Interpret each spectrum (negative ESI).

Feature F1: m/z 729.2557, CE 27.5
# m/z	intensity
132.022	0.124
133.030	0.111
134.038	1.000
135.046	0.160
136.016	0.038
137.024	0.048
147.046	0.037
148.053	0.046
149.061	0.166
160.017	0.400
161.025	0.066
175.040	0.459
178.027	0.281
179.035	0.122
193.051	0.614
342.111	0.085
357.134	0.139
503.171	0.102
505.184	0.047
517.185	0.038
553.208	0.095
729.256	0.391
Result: [M-H]- of C40H42O13; a weak lead is Erythro-carolignan E, COc1cc(C=CC(=O)OCCCc2ccc(OC(COC(=O)C=Cc3ccc(O)c(OC)c3)C(O)c3ccc(O)c(OC)c3)c(OC)c2)ccc1O or something close to it.
Candidates for C40H42O13 [M-H]-, with the chance of each: Erythro-carolignan E, COc1cc(C=CC(=O)OCCCc2ccc(OC(COC(=O)C=Cc3ccc(O)c(OC)c3)C(O)c3ccc(O)c(OC)c3)c(OC)c2)ccc1O, p=32% | COc1ccc(C(O)C(COC(=O)C=Cc2ccc(O)c(OC)c2)Oc2ccc(CCCOC(=O)C=Cc3ccc(O)c(OC)c3)cc2OC)cc1O, p=4% | other, p=64%

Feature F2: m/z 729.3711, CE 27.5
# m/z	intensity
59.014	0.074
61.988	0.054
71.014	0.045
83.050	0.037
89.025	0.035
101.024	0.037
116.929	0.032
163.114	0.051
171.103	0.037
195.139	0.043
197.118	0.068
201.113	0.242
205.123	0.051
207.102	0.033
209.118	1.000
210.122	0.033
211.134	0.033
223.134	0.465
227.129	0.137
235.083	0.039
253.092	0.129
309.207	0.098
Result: By mass alone: 163.114 C11H15O-, 59.014 C2H3O2-. Ranked ion formulas (unconfirmed): C36H57O15- (93% of fragment height).

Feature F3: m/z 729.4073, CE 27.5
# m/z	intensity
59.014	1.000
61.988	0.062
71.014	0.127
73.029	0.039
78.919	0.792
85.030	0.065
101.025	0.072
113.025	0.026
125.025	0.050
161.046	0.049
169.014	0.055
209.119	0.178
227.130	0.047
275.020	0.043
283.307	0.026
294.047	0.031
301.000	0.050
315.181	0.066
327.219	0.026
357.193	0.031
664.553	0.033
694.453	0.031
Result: Ion formula probably C37H61O14-.

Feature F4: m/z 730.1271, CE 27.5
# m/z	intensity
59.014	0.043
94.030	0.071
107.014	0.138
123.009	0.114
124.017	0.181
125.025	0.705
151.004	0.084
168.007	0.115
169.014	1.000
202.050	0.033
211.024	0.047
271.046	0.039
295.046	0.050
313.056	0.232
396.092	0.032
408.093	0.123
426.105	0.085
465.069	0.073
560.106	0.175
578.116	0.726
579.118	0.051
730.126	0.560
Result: By mass alone: 125.025 C6H5O3-, 94.030 C5H4NO-.

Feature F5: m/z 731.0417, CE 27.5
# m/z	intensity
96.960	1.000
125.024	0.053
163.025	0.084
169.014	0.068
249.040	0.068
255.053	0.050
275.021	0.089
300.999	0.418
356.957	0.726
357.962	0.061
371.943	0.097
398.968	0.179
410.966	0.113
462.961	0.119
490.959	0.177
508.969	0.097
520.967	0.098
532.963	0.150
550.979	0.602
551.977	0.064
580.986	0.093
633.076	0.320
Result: Mass differences fit C6H12O6 to 550.979. Ion formula probably C27H23O22S-.

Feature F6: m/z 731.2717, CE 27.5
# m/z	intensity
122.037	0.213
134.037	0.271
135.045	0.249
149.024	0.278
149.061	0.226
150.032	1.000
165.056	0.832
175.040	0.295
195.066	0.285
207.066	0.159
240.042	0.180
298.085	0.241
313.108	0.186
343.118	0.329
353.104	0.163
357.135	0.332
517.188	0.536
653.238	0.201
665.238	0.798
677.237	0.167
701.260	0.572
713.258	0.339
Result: Ion formula probably C40H43O13-.
Candidates for C40H44O13 [M-H]-, with the chance of each: COc1cc(C(O)C(CO)Oc2ccc(CC3C(=O)OCC3Cc3cc(OC)c4c(c3)C(CO)C(c3ccc(O)c(OC)c3)O4)cc2OC)ccc1O, p=9% | COc1ccc(C(O)C(CO)Oc2ccc(CC3C(=O)OCC3Cc3cc(OC)c4c(c3)C(CO)C(c3ccc(OC)c(O)c3)O4)cc2OC)cc1O, p=8% | COc1cc(C(O)C(CO)c2cc(CC3COC(=O)C3Cc3cc(OC)c4c(c3)C(CO)C(c3ccc(O)c(OC)c3)O4)cc(OC)c2O)ccc1O, p=5% | other, p=78%

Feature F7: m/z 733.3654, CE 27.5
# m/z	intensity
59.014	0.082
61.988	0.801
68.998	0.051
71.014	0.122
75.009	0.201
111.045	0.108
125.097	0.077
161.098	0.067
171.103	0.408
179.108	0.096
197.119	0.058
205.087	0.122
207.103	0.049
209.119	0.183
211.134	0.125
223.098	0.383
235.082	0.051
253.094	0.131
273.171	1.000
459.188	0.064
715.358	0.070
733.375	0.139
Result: By mass alone: 171.103 C9H15O3-, 111.045 C6H7O2-, 75.009 C2H3O3-, 71.014 C3H3O2-, 59.014 C2H3O2-.

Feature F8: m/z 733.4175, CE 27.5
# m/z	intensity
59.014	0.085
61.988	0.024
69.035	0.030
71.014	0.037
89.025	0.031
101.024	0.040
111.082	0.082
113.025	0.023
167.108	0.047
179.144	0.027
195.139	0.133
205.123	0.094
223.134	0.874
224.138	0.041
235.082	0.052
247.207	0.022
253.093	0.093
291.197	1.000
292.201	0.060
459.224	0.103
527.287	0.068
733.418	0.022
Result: By mass alone: 111.082 C7H11O-, 59.014 C2H3O2-. Ranked ion formulas (unconfirmed): C41H57N4O8- (95% of fragment height).

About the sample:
Organism listed for the study: Stachyurus yunnanensis
Mass spectrometer: Q Exactive
Title: Reference metabolome of Stachyurus yunnanensis, several tissues, redundant spectra removed
